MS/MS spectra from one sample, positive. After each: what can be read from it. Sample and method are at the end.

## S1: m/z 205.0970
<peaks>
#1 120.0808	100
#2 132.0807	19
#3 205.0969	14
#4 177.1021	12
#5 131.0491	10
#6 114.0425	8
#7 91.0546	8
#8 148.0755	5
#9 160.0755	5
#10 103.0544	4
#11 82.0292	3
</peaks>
Losses from the precursor: CO to 177.1021. [M+H]+ of C11H12N2O2; a weak lead is O=C1CNC(=O)C(Cc2ccccc2)N1 or something close to it. (p = 0.58). RT 0.8 min.
Chance of each structure for C11H12N2O2 [M+H]+: O=C1CNC(=O)C(Cc2ccccc2)N1: 0.58; not listed: 0.42

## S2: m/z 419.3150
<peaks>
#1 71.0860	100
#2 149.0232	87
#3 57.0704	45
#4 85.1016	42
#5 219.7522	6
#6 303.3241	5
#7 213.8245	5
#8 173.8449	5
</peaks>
Likely formula C26H42O4 ([M+H]+, ion C26H43O4+). Class: Benzene and substituted derivatives. (p = 0.98). RT 0.8 min.
Chance of each structure for C26H42O4 [M+H]+: Diisononyl phthalate, CC(C)CCCCCCOC(=O)c1ccccc1C(=O)OCCCCCCC(C)C: 0.30; Bis(3,5,5-trimethylhexyl) phthalate, CC(CCOC(=O)c1ccccc1C(=O)OCCC(C)CC(C)(C)C)CC(C)(C)C: 0.05; bis(2,4-dimethylheptyl) benzene-1,2-dicarboxylate, CCCC(C)CC(C)COC(=O)c1ccccc1C(=O)OCC(C)CC(C)CCC: 0.03; not listed: 0.62

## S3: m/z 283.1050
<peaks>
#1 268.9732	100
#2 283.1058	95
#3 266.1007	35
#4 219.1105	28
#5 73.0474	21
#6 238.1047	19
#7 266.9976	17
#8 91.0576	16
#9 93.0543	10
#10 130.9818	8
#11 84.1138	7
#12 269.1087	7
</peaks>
The ion is C14H16N2NaO3+. This ion alone may not settle the call. RT 0.7 min.

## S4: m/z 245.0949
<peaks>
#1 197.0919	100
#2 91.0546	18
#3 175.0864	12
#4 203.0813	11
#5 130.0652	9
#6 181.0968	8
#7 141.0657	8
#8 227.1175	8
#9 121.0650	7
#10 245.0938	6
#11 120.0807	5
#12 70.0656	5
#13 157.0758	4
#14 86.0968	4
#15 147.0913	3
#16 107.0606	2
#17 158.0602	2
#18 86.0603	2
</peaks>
Losses from the precursor: CH4S to 197.0919. Likely formula C10H16N2O3S ([M+H]+, ion C10H17N2O3S+). A better scan would help confirm this. (p = 0.90). RT 0.7 min.
Chance of each structure for C10H16N2O3S [M+H]+: Cyclo(L-Pro-OMet), C[S+]([O-])CCC1NC(=O)C2CCCN2C1=O: 0.27; not listed: 0.73

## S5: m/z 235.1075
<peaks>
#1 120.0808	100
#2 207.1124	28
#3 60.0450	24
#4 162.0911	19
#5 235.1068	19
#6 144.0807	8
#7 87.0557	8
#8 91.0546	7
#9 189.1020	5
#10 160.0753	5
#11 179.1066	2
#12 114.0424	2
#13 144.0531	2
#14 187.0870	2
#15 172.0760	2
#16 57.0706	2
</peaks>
Losses from the precursor: CO to 207.1124. Fragments: 207.1124 C11H15N2O2+, 162.0911 C10H12NO+, 120.0808 C8H10N+, 60.0450 C2H6NO+. [M+H]+ of C12H14N2O3; a weak lead is CYCLO(-PHE-SER), O=C1NC(Cc2ccccc2)C(=O)NC1CO or something close to it. (p = 0.63). RT 0.7 min.
Chance of each structure: CYCLO(-PHE-SER), O=C1NC(Cc2ccccc2)C(=O)NC1CO as [M+H]+: 0.63; Ser-phe, NC(CO)C(=O)NC(Cc1ccccc1)C(=O)O as [M+H-H2O]+: 0.06; not listed: 0.31

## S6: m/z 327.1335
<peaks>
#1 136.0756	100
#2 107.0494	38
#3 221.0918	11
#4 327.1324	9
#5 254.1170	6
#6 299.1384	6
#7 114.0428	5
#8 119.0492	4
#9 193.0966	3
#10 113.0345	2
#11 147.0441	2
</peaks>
Likely O=C1NC(Cc2ccc(O)cc2)C(=O)NC1Cc1ccc(O)cc1 or a close isomer (C18H18N2O4, [M+H]+). (p = 0.79). RT 0.7 min.
Chance of each structure for C18H18N2O4 [M+H]+: O=C1NC(Cc2ccc(O)cc2)C(=O)NC1Cc1ccc(O)cc1: 0.79; not listed: 0.21

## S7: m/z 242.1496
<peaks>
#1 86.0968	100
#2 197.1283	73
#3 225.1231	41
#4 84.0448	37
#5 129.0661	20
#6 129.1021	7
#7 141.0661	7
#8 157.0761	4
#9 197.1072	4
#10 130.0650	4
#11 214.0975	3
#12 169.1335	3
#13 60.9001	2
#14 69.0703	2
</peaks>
Losses from the precursor: NH3 to 225.1231, CH3NO to 197.1283. [M+H]+ of C11H19N3O3; a weak lead is CC(C)CC1NC(=O)C(CCC(N)=O)NC1=O or something close to it. Class: Carboxylic acids and derivatives. (p = 0.63). RT 0.8 min.
Chance of each structure for C11H19N3O3 [M+H]+: CC(C)CC1NC(=O)C(CCC(N)=O)NC1=O: 0.63; 3-(5-butan-2-yl-3,6-dioxopiperazin-2-yl)propanamide, CCC(C)C1NC(=O)C(CCC(N)=O)NC1=O (in silico): 0.03; not listed: 0.34

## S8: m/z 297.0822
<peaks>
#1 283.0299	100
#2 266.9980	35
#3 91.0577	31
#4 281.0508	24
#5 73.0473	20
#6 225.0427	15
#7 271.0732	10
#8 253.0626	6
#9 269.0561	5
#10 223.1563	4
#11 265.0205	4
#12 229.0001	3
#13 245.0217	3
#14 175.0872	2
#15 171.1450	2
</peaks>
Reads as iron adduct ion (FeC10H25O4S+). (p = 0.68). RT 0.7 min.

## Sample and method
Sample origin: Pseudomonas donghuensis
Mass spectrometer: Q Exactive HF
Study design: Non-targeted metabolomics compares Pseudomonas donghuensis SVBP6 wild type with a mutant strain, sampled at different growth phases, to find a fungistatic metabolite. Medium-only controls and blanks are included.
Sample: strain: SVBP6
Data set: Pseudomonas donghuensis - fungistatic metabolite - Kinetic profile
Tags: Natural compounds, rhizobacteria, Membrane protein
